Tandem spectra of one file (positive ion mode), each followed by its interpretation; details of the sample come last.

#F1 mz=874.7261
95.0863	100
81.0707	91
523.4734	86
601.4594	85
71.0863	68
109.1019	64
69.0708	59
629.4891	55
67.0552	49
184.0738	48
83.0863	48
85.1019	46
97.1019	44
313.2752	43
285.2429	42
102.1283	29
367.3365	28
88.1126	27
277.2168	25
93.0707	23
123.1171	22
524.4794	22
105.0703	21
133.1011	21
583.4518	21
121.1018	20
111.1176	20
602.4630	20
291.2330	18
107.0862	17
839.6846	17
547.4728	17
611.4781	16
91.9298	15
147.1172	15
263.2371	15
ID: Low-mass fragments fit 123.1171 C9H15+, 121.1018 C9H13+, 111.1176 C8H15+, 109.1019 C8H13+, 107.0862 C8H11+, 105.0703 C8H9+, 102.1283 C6H16N+, 97.1019 C7H13+, 95.0863 C7H11+, 93.0707 C7H9+, 88.1126 C5H14N+, 85.1019 C6H13+, 83.0863 C6H11+, 81.0707 C6H9+, 71.0863 C5H11+, 69.0708 C5H9+, 67.0552 C5H7+. It comes off at 15.1 min.

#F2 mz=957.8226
88.1128	100	C5H14N+
95.0862	36	C7H11+
81.0708	28	C6H9+
399.3626	23
367.3355	19
109.1017	17	C8H13+
69.0707	17	C5H9+
159.1172	16	C12H15+
67.0551	15	C5H7+
97.1018	12	C7H13+
403.3142	12	C28H39N2+
83.0862	12	C6H11+
91.9321	11
133.1015	11	C10H13+
79.0551	9	C6H7+
91.0551	9	C7H7+
71.0863	9	C5H11+
591.3932	8
105.0705	8	C8H9+
107.0861	8	C8H11+
147.1167	8	C11H15+
85.1019	8	C6H13+
123.1173	8	C9H15+
400.3649	8
111.1172	7	C8H15+
135.1168	7	C10H15+
102.1283	7	C6H16N+
93.0704	7	C7H9+
121.1015	7	C9H13+
173.1326	7	C13H17+
119.0860	7	C9H11+
161.1327	6	C12H17+
592.3940	6
713.4284	6
131.0860	6	C10H11+
921.7310	6
ID: Ion formula probably C59H109N2O7+. This ion alone may not settle the call. It comes off at 15.1 min.

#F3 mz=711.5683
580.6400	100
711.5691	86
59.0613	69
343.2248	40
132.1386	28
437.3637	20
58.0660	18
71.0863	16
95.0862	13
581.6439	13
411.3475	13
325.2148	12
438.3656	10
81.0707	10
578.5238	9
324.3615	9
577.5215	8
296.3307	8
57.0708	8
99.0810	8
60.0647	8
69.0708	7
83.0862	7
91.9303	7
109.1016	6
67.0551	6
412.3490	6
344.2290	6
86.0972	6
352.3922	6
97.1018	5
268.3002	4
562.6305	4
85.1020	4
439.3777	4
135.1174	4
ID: Ion formula probably C47H76NaO3+. This scan alone may not settle the call. Much of the strong signal is not assigned to this ion. It comes off at 15.1 min.

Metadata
Organism: Homo sapiens
Mass spectrometer: Q-Exactive
Study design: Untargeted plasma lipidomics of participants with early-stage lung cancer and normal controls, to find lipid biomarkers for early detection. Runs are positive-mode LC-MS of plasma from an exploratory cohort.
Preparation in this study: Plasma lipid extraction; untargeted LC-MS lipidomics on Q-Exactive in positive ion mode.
Method: positive mode LC-MS, Q-Exactive
Clinical group: normal control
Material: plasma
Data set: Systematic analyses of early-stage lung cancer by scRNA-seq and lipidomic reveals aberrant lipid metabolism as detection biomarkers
